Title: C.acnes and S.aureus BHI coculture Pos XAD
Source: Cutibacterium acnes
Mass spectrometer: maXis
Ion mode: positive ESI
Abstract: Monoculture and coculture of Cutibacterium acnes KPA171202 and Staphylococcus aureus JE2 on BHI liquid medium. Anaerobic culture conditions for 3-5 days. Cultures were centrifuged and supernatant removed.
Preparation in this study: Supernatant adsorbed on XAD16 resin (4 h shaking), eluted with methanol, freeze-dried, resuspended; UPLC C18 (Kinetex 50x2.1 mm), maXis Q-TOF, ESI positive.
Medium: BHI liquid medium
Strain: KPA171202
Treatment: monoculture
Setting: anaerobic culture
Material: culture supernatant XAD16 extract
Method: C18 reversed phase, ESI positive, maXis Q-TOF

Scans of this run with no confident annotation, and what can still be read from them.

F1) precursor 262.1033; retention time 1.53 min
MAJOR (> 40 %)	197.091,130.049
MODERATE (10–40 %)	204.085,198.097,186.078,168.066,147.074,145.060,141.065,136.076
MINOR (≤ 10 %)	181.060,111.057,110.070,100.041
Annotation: Likely formula C9H15N3O6 ([M+H]+, ion C9H16N3O6+).

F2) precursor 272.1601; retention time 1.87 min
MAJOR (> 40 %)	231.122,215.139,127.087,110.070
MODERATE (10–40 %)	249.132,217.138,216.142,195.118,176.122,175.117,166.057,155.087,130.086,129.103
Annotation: Likely formula C12H21N3O4 ([M+H]+, ion C12H22N3O4+). Confidence 0.83.
Chance of each structure for C12H21N3O4 [M+H]+: Gly-Pro-Val, CC(C)C(NC(=O)C1CCCN1C(=O)CN)C(=O)O (29%) | other (71%)
Peak formulas, by exact mass: 110.070 C5H8N3+ (loss of C7H14O4) | 127.087 C6H11N2O+ (loss of C6H11NO3) | 130.086 C6H12NO2+ (loss of C6H10N2O2) | 215.139 C10H19N2O3+ (loss of C2H3NO)

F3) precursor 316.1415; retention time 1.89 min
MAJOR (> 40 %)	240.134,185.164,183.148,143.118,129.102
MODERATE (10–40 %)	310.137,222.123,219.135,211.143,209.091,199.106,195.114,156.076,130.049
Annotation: By mass alone: 156.076 C6H10N3O2+, 143.118 C7H15N2O+, 130.049 C5H8NO3+, 129.102 C6H13N2O+.

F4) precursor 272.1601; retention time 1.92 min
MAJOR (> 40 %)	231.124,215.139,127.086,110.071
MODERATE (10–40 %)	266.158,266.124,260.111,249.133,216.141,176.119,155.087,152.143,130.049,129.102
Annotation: Likely formula C12H21N3O4 ([M+H]+, ion C12H22N3O4+). Confidence 0.86.
Chance of each structure for C12H21N3O4 [M+H]+: Gly-Pro-Val, CC(C)C(NC(=O)C1CCCN1C(=O)CN)C(=O)O (29%) | other (71%)
Peak formulas, by exact mass: 110.071 C5H8N3+ (loss of C7H14O4) | 127.086 C6H11N2O+ (loss of C6H11NO3) | 129.102 C6H13N2O+ (loss of C6H9NO3) | 130.049 C5H8NO3+ (loss of C7H14N2O) | 152.143 C10H18N+ (loss of C2H4N2O4) | 215.139 C10H19N2O3+ (loss of C2H3NO)

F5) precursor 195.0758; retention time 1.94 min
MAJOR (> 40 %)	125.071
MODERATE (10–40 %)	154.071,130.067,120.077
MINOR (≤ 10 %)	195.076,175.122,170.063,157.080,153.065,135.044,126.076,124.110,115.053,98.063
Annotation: Composition C9H11N2O3+; not identified further. A better scan would help confirm this. Confidence 0.97.
Peak formulas, by exact mass: 125.071 C6H9N2O+ (loss of C3H2O2) | 135.044 C8H7O2+ (loss of CH4N2O) | 153.065 C7H9N2O2+ (loss of C2H2O) | 195.076 C9H11N2O3+ precursor

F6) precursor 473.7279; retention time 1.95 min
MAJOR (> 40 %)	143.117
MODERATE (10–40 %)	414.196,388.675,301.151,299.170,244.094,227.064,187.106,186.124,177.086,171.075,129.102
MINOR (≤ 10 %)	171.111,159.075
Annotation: By mass alone: 159.075 C6H11N2O3+, 129.102 C6H13N2O+.

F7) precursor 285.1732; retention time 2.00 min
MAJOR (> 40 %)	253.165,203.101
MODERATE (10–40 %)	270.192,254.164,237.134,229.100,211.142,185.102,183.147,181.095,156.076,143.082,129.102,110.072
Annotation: By mass alone: 129.102 C6H13N2O+.

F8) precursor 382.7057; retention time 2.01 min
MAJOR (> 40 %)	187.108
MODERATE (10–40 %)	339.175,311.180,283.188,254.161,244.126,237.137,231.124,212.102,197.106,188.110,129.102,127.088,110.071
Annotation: By mass alone: 129.102 C6H13N2O+, 110.071 C5H8N3+. Possible markers: 110.071 (histidine immonium).

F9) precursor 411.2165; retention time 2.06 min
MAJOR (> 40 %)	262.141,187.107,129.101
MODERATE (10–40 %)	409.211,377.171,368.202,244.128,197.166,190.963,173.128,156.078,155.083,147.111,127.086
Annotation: No annotation.

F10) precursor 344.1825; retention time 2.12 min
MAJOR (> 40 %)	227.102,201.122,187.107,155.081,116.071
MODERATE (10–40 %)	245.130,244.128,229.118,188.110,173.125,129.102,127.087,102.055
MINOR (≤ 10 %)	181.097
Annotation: Best ion formula, uncertain: C15H26N3O6+. Confidence 0.87.
Peak formulas, by exact mass: 102.055 C4H8NO2+ | 116.071 C5H10NO2+ | 127.087 C6H11N2O+ | 129.102 C6H13N2O+ | 155.081 C7H11N2O2+ (loss of C8H15NO4) | 181.097 C9H13N2O2+ (loss of C6H13NO4) | 187.107 C8H15N2O3+ (loss of C7H11NO3) | 201.122 C9H17N2O3+ (loss of C6H9NO3) | 227.102 C10H15N2O4+ (loss of C5H11NO2) | 229.118 C10H17N2O4+ (loss of C5H9NO2) | 244.128 C10H18N3O4+ (loss of C5H8O2)

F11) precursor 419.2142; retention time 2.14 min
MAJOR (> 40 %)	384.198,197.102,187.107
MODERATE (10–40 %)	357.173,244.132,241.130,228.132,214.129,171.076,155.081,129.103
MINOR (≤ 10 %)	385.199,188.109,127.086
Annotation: By mass alone: 129.103 C6H13N2O+.

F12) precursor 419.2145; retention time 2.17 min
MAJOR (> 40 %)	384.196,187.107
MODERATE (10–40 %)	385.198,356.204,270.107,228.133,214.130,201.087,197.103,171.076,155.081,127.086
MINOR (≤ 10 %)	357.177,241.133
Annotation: By mass alone: 171.076 C7H11N2O3+.

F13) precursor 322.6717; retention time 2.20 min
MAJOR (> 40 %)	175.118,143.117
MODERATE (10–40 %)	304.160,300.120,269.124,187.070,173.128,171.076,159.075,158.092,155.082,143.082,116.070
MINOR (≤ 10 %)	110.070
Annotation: By mass alone: 116.070 C5H10NO2+.

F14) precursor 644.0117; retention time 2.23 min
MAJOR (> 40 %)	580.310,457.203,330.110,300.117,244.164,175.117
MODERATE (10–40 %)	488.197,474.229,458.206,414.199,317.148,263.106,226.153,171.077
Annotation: No annotation.

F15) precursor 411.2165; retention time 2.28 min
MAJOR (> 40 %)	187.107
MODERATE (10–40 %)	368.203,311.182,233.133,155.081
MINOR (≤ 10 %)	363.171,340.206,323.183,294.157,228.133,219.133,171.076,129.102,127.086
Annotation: By mass alone: 171.076 C7H11N2O3+, 129.102 C6H13N2O+.

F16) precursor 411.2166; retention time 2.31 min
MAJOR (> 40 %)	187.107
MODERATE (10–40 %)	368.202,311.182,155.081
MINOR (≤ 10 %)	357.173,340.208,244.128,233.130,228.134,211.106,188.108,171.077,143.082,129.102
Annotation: By mass alone: 129.102 C6H13N2O+.

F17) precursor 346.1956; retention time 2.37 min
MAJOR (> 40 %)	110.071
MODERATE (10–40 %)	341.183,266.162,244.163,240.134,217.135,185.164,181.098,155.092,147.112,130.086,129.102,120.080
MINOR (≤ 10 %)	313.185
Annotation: By mass alone: 155.092 C6H11N4O+, 147.112 C6H15N2O2+, 120.080 C8H10N+. Possible markers: 120.080 (phenylalanine immonium).

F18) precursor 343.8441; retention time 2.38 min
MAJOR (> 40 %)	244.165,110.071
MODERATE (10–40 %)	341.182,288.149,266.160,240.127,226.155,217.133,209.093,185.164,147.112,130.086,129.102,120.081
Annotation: By mass alone: 120.081 C8H10N+. Possible markers: 120.081 (phenylalanine immonium).

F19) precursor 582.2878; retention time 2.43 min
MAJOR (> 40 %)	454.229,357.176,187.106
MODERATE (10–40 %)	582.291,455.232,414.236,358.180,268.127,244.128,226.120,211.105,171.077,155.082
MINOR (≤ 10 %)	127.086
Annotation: Likely formula C25H39N7O9 ([M+H]+, ion C25H40N7O9+). Confidence 0.76.
Chance of each structure for C25H39N7O9 [M+H]+: CC(N)C(=O)NCC(=O)N1CCCC1C(=O)N1CC(O)CC1C(=O)NCC(=O)N1CCCC1C(=O)NC(C)C(=O)O (in silico) (16%) | other (84%)
Peak formulas, by exact mass: 127.086 C6H11N2O+ | 155.082 C7H11N2O2+ | 171.077 C7H11N2O3+ | 244.128 C10H18N3O4+ | 357.176 C15H25N4O6+ | 454.229 C20H32N5O7+ (loss of C5H8N2O2) | 582.291 C25H40N7O9+ precursor

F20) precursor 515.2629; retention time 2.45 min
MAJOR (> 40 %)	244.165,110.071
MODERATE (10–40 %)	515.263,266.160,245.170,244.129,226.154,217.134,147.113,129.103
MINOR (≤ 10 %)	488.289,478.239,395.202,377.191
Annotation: By mass alone: 129.103 C6H13N2O+.

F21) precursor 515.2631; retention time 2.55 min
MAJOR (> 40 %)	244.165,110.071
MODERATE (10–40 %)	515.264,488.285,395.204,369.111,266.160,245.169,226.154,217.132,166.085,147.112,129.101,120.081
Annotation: By mass alone: 147.112 C6H15N2O2+, 120.081 C8H10N+.

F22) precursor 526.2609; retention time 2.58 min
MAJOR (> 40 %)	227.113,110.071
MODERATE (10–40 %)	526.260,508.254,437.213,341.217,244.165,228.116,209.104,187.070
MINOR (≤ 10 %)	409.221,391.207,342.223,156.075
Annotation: Tentatively CC(C)CC(NC(=O)CNC(=O)C(N)CCC(=O)O)C(=O)NC(Cc1cnc[nH]1)C(=O)NC(C)C(=O)O or a related isomer (C22H35N7O8, [M+H]+). Likely class: Polypeptides. Confidence 0.52.
Chance of each structure for C22H35N7O8 [M+H]+: CC(C)CC(NC(=O)CNC(=O)C(N)CCC(=O)O)C(=O)NC(Cc1cnc[nH]1)C(=O)NC(C)C(=O)O (24%) | CCC(C)C(NC(=O)CNC(=O)C(N)CCC(=O)O)C(=O)NC(Cc1cnc[nH]1)C(=O)NC(C)C(=O)O (in silico) (3%) | other (73%)
Peak formulas, by exact mass: 110.071 C5H8N3+ | 187.070 C7H11N2O4+ | 244.165 C11H22N3O3+ | 437.213 C19H29N6O6+ (loss of C3H7NO2) | 526.260 C22H36N7O8+ precursor

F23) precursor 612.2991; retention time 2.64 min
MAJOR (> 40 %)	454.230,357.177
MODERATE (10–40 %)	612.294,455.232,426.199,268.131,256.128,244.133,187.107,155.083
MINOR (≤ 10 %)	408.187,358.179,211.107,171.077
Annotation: Best ion formula, uncertain: C26H42N7O10+. Confidence 0.68.
Peak formulas, by exact mass: 187.107 C8H15N2O3+ | 211.107 C10H15N2O3+ | 244.133 C15H18NO2+ | 256.128 C11H18N3O4+ | 268.131 C13H14N7+ | 454.230 C20H32N5O7+ (loss of C6H10N2O3) | 612.294 C26H42N7O10+ precursor

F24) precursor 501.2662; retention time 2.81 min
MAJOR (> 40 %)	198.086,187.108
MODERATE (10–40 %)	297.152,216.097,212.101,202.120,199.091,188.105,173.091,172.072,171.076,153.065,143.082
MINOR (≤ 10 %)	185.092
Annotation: Best ion formula, uncertain: C21H37N6O8+. Confidence 0.55.
Peak formulas, by exact mass: 143.082 C6H11N2O2+ | 153.065 C7H9N2O2+ | 171.076 C7H11N2O3+ | 172.072 C6H10N3O3+ | 173.091 C7H13N2O3+ | 185.092 C8H13N2O3+ | 187.108 C8H15N2O3+ | 198.086 C8H12N3O3+ | 216.097 C8H14N3O4+

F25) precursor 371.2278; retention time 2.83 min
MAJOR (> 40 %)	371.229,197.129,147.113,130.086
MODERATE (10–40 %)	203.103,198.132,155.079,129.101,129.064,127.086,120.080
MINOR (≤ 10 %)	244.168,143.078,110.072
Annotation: Likely formula C17H30N4O5 ([M+H]+, ion C17H31N4O5+). Confidence 0.82.
Chance of each structure for C17H30N4O5 [M+H]+: Pyroglutamylisoleucyllysine, CCC(C)C(NC(=O)C1CCC(=O)N1)C(=O)NC(CCCCN)C(=O)O (11%) | PyroGlu-Leu-Lys, CC(C)CC(NC(=O)C1CCC(=O)N1)C(=O)NC(CCCCN)C(=O)O (11%) | other (78%)
Peak formulas, by exact mass: 110.072 C5H8N3+ | 120.080 C8H10N+ | 127.086 C6H11N2O+ | 129.101 C6H13N2O+ | 130.086 C6H12NO2+ | 147.113 C6H15N2O2+ | 197.129 C10H17N2O2+ (loss of C7H14N2O3) | 203.103 C8H15N2O4+ (loss of C9H16N2O) | 371.229 C17H31N4O5+ precursor

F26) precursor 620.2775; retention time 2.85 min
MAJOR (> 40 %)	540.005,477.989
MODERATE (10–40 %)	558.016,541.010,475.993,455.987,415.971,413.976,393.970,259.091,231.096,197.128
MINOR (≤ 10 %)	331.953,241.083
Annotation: Composition C25H42N5O13+; not identified further. A better scan would help confirm this. Some main peaks are unassigned, so the spectrum may be mixed.

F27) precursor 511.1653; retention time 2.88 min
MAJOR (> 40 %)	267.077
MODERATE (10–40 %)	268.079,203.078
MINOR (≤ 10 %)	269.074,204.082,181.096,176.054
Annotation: Best ion formula, uncertain: C20H32N4NaO6S2+. Confidence 0.88.

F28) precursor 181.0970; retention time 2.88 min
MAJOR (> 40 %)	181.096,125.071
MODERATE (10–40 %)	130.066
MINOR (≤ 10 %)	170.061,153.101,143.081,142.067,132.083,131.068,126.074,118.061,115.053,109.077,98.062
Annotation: Best ion formula, uncertain: C9H13N2O2+. A better scan would help confirm this. Confidence 0.86.
Peak formulas, by exact mass: 125.071 C6H9N2O+ (loss of C3H4O) | 143.081 C6H11N2O2+ (loss of C3H2) | 153.101 C8H13N2O+ (loss of CO) | 181.096 C9H13N2O2+ precursor

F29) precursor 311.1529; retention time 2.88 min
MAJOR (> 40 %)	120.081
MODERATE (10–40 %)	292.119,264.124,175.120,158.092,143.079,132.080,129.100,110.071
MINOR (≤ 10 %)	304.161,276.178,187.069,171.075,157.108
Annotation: By mass alone: 132.080 C9H10N+, 120.081 C8H10N+. Possible markers: 120.081 (phenylalanine immonium).
